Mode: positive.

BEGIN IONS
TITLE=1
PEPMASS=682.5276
81.070 13 C6H9+
87.044 10 C4H7O2+
89.059 42
95.085 9 C7H11+
109.101 44 C8H13+
133.086 27
155.107 9 C9H15O2+
173.117 9 C9H17O3+
177.112 12
339.290 25 C21H39O3+
383.244 60 C21H35O6+
409.260 20 C23H37O6+
467.375 12 C28H51O5+
493.390 100 C30H53O5+
END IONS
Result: Ion formula probably C39H72NO8+. A better scan would help confirm this. The spectrum may be mixed. It comes off at 244 s. Collision energy 35.

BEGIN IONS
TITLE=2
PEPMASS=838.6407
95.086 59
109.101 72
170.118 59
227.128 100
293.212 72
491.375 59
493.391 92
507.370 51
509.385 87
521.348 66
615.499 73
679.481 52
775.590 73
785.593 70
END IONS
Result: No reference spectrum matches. No formula scored well. By mass alone: 170.118 C9H16NO2+, 109.101 C8H13+, 95.086 C7H11+. It comes off at 247 s. Collision energy 35.

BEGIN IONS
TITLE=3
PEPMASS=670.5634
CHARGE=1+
81.070 27 C6H9+
107.086 25 C8H11+
109.101 28 C8H13+
277.217 52 C18H29O2+
313.274 93 C19H37O3+
339.290 65 C21H39O3+
351.254 41 C21H35O4+
353.270 29 C21H37O4+
397.258 27
528.637 23
587.073 22
589.484 97 C37H65O5+
617.515 100 C39H69O5+
644.003 24
END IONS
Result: Ion C39H76NO7+, likely [M+NH4]+ of C39H72O7; structure open. It comes off at 252 s. Collision energy 35.

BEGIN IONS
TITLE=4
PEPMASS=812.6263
97.101 36 C7H13+
125.096 46 C8H13O+
189.112 41 C9H17O4+
227.128 86 C12H19O4+
277.217 36 C18H29O2+
397.224 75 C21H33O7+
405.265 56 C24H37O5+
467.375 56 C28H51O5+
483.369 65 C28H51O6+
521.349 79
589.483 63 C37H65O5+
653.464 100 C37H65O9+
661.506 65
759.582 35
END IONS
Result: Ion C46H86NO10+, likely [M+NH4]+ of C46H82O10; structure open. It comes off at 250 s. Collision energy 35.

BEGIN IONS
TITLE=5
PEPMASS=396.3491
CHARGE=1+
70.065 75 C4H8N+
130.086 100 C6H12NO2+
396.349 13 C24H46NO3+ (precursor)
END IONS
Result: Ion formula probably C24H46NO3+. A better scan would help confirm this. It comes off at 248 s. Collision energy 35.
Possible structures for C24H45NO3 [M+H]+ (probability): CCCCCCCCCCCCCCOC(=O)C1CCCN1C(=O)CCCC: 0.10; not listed: 0.90

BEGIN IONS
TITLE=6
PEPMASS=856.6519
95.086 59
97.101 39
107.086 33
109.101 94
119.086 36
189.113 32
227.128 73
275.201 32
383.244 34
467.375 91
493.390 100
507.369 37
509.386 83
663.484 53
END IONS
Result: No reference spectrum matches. No formula scored well. By mass alone: 119.086 C9H11+, 109.101 C8H13+, 107.086 C8H11+, 97.101 C7H13+, 95.086 C7H11+. It comes off at 245 s. Collision energy 35.

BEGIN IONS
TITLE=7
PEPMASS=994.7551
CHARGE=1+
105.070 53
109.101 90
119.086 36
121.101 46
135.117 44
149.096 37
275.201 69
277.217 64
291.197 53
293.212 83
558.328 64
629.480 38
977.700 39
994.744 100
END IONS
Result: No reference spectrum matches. No formula scored well. By mass alone: 149.096 C10H13O+, 119.086 C9H11+, 109.101 C8H13+, 105.070 C8H9+. It comes off at 246 s. Collision energy 35.

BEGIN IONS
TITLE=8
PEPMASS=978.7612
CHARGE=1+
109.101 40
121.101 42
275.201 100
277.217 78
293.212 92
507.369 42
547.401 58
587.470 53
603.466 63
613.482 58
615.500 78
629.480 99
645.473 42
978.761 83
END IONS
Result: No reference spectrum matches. No formula scored well. By mass alone: 109.101 C8H13+. It comes off at 245 s. Collision energy 35.

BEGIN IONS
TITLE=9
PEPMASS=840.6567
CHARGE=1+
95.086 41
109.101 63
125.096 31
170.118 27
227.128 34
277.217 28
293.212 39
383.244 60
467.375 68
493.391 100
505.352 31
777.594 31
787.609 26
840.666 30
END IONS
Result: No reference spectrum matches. No formula scored well. By mass alone: 170.118 C9H16NO2+, 125.096 C8H13O+, 109.101 C8H13+, 95.086 C7H11+. It comes off at 246 s. Collision energy 35.

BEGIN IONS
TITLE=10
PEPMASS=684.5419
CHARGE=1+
81.070 30 C6H9+
89.060 82
95.086 43 C7H11+
109.101 57 C8H13+
133.086 29
275.202 26 C18H27O2+
339.290 100 C21H39O3+
383.245 32
393.267 37
467.377 39
494.395 43
495.398 66
631.495 32 C39H67O6+
649.503 41 C39H69O7+
END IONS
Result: Ion formula probably C39H74NO8+. A better scan would help confirm this. It comes off at 248 s. Collision energy 35.

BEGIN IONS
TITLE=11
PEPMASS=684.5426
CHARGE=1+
81.070 58 C6H9+
83.086 44 C6H11+
89.060 95
95.086 65 C7H11+
109.101 56 C8H13+
133.086 84
339.291 91 C21H39O3+
393.266 40
411.267 34
467.374 43 C28H51O5+
494.394 62
495.397 100
631.493 62 C39H67O6+
649.506 40 C39H69O7+
END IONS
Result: Ion formula probably C39H74NO8+. A better scan would help confirm this. It comes off at 244 s. Collision energy 35.

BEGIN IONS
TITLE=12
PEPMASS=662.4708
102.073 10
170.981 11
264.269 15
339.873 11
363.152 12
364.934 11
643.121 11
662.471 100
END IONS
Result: Ion formula probably C31H68NO13+. A better scan would help confirm this. It comes off at 250 s. Collision energy 35.

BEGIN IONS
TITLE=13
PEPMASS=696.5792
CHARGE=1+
81.070 11 C6H9+
89.060 10
93.070 10 C7H9+
95.086 17 C7H11+
109.101 14 C8H13+
264.801 10
277.217 13 C18H29O2+
337.275 11 C21H37O3+
339.290 47 C21H39O3+
351.254 21 C21H35O4+
353.269 30 C21H37O4+
615.500 100 C39H67O5+
633.510 60 C39H69O6+
696.578 10 C41H78NO7+ (precursor)
END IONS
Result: Ion C41H78NO7+, likely [M+NH4]+ of C41H74O7; structure open. It comes off at 246 s. Collision energy 35.

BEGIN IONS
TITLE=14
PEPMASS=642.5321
81.070 21 C6H9+
89.060 26
95.086 24 C7H11+
109.101 16 C8H13+
133.086 16
277.217 28 C18H29O2+
313.275 100 C19H37O3+
351.254 33 C21H35O4+
467.375 19 C28H51O5+
479.377 16
497.386 16 C29H53O6+
507.405 16
589.484 76 C37H65O5+
607.494 17 C37H67O6+
END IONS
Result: Ion formula probably C37H72NO7+. It comes off at 250 s. Collision energy 35.

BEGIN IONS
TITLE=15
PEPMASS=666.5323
89.060 93
95.086 40 C7H11+
121.101 29
133.086 61
162.956 31
235.958 30
275.200 31 C18H27O2+
339.290 42 C21H39O3+
435.358 28
454.707 31
509.016 31
631.495 100 C39H67O6+
645.434 33
663.821 31
END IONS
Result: Ion formula probably C39H72NO7+. It comes off at 251 s. Collision energy 35.
Possible structures for C39H68O7 [M+NH4]+ (probability): Uvaricin, CCCCCCCCCCC(OC(C)=O)C1CCC(C2CCC(C(O)CCCCCCCCCCCCC3=CC(C)OC3=O)O2)O1: 0.32; not listed: 0.68

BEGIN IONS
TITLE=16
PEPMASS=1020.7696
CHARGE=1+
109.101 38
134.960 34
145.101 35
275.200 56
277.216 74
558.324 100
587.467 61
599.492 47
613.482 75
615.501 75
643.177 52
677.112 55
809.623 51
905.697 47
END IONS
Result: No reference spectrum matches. No formula scored well. By mass alone: 145.101 C11H13+, 109.101 C8H13+. It comes off at 246 s. Collision energy 35.

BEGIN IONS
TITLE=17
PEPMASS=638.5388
85.101 12 C6H13+
87.044 17 C4H7O2+
89.060 100
90.063 9
97.101 7 C7H13+
117.091 10 C6H13O2+
133.086 59
134.090 8
177.112 29
221.139 10
313.274 11 C19H37O3+
365.234 7
452.338 7 C26H46NO5+
603.463 20
END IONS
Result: Ion formula probably C38H72NO6+. It comes off at 246 s. Collision energy 35.

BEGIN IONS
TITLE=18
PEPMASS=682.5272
83.086 18 C6H11+
87.044 36 C4H7O2+
89.060 86
109.101 51 C8H13+
133.086 44
135.117 16
177.112 30
339.290 57 C21H39O3+
383.245 56 C21H35O6+
409.260 48 C23H37O6+
467.374 17 C28H51O5+
493.391 100 C30H53O5+
547.401 18
647.489 26 C39H67O7+
END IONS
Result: Ion formula probably C39H72NO8+. A better scan would help confirm this. The spectrum may be mixed. It comes off at 251 s. Collision energy 35.

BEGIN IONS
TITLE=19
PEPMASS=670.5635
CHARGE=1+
81.070 27 C6H9+
83.086 22 C6H11+
95.086 28 C7H11+
97.101 20 C7H13+
109.101 24 C8H13+
133.086 14
135.117 15
279.232 19 C18H31O2+
313.275 67 C19H37O3+
339.291 73 C21H39O3+
353.270 36 C21H37O4+
589.484 57 C37H65O5+
617.515 100 C39H69O5+
670.568 15 C39H76NO7+ (precursor)
END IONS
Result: Ion C39H76NO7+, likely [M+NH4]+ of C39H72O7; structure open. It comes off at 248 s. Collision energy 35.

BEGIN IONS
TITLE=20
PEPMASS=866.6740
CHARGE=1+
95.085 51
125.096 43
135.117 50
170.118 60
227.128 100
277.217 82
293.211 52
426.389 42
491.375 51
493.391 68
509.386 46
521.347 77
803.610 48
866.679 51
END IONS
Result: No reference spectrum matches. No formula scored well. By mass alone: 170.118 C9H16NO2+, 125.096 C8H13O+, 95.085 C7H11+. It comes off at 251 s. Collision energy 35.

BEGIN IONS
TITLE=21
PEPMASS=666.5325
87.044 31 C4H7O2+
89.060 100
97.124 22
109.101 23 C8H13+
133.086 37
177.113 23
293.211 22 C18H29O3+
313.273 23 C19H37O3+
339.291 69 C21H39O3+
349.240 25 C24H31NO+•
491.376 23 C30H51O5+
603.463 38 C37H63O6+
613.482 29 C39H65O5+
631.493 81 C39H67O6+
END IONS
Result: Ion formula probably C39H72NO7+. It comes off at 248 s. Collision energy 35.

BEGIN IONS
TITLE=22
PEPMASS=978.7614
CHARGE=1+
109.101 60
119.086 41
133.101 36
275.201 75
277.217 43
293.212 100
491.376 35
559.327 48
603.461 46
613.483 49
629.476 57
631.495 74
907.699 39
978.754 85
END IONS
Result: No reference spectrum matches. No formula scored well. By mass alone: 133.101 C10H13+, 119.086 C9H11+, 109.101 C8H13+. It comes off at 248 s. Collision energy 35.

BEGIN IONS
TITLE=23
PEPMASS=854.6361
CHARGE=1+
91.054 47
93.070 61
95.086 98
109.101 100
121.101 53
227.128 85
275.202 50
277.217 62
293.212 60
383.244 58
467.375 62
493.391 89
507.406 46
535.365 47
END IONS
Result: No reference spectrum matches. No formula scored well. By mass alone: 109.101 C8H13+, 95.086 C7H11+, 93.070 C7H9+, 91.054 C7H7+. It comes off at 250 s. Collision energy 35.

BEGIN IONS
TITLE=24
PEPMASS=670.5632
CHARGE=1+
81.070 22 C6H9+
83.086 9 C6H11+
85.101 15 C6H13+
93.070 11 C7H9+
95.086 25 C7H11+
109.101 19 C8H13+
227.128 11 C12H19O4+
313.274 41 C19H37O3+
337.275 14 C21H37O3+
339.290 67 C21H39O3+
351.254 13 C21H35O4+
353.270 22 C21H37O4+
589.483 31 C37H65O5+
617.514 100 C39H69O5+
END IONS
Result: Ion formula probably C39H76NO7+. It comes off at 245 s. Collision energy 35.

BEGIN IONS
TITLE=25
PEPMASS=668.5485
81.070 22 C6H9+
83.086 17 C6H11+
89.060 71
95.086 31 C7H11+
121.102 18
133.086 41
227.128 21 C12H19O4+
277.217 18 C18H29O2+
339.290 100 C21H39O3+
351.254 30 C21H35O4+
353.271 21 C24H35NO+•
533.420 23
615.500 94 C39H67O5+
633.511 32 C39H69O6+
END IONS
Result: Ion formula probably C39H74NO7+. The spectrum may be mixed. It comes off at 250 s. Collision energy 35.

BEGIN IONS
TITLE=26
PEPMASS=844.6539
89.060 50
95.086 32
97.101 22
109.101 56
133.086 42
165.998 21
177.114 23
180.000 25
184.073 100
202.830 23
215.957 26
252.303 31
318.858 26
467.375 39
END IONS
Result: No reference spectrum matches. No formula scored well. By mass alone: 133.086 C6H13O3+, 109.101 C8H13+, 97.101 C7H13+, 95.086 C7H11+, 89.060 C4H9O2+. The spectrum may be mixed. It comes off at 247 s. Collision energy 35.

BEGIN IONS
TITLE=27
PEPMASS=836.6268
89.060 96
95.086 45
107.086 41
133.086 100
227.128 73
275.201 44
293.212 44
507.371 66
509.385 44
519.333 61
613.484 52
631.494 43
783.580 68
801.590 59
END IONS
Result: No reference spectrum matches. No formula scored well. Losses from the precursor: H2O + NH3 to 801.590. By mass alone: 133.086 C6H13O3+, 107.086 C8H11+, 95.086 C7H11+, 89.060 C4H9O2+. The spectrum may be mixed. It comes off at 251 s. Collision energy 35.

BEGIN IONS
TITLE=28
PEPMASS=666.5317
79.054 23 C6H7+
83.086 26 C6H11+
89.060 73
95.086 48 C7H11+
97.102 22 C7H13+
133.086 41
275.202 31 C18H27O2+
293.212 45 C18H29O3+
339.291 71 C21H39O3+
349.239 23 C21H33O4+
484.677 22
603.461 32 C37H63O6+
613.488 28
631.494 100 C39H67O6+
END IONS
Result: Ion formula probably C39H72NO7+. A better scan would help confirm this. It comes off at 245 s. Collision energy 35.
Possible structures for C39H68O7 [M+NH4]+ (probability): Uvaricin, CCCCCCCCCCC(OC(C)=O)C1CCC(C2CCC(C(O)CCCCCCCCCCCCC3=CC(C)OC3=O)O2)O1: 0.20; not listed: 0.80

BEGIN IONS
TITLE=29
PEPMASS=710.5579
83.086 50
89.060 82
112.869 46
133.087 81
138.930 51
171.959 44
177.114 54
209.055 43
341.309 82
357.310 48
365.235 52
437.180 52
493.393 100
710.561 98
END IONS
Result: Ion formula probably C41H76NO8+. It comes off at 245 s. Collision energy 35.

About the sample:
Source: Homo sapiens
Instrument: Obitrap ID-X Tribrid
Method: reversed-phase C18, positive ESI, lipidomics
Decomposition stage: Fresh
Clinical group: deceased body donor
Material: tibial bone
Time: 2-10 days (fresh, pre-placement)
Data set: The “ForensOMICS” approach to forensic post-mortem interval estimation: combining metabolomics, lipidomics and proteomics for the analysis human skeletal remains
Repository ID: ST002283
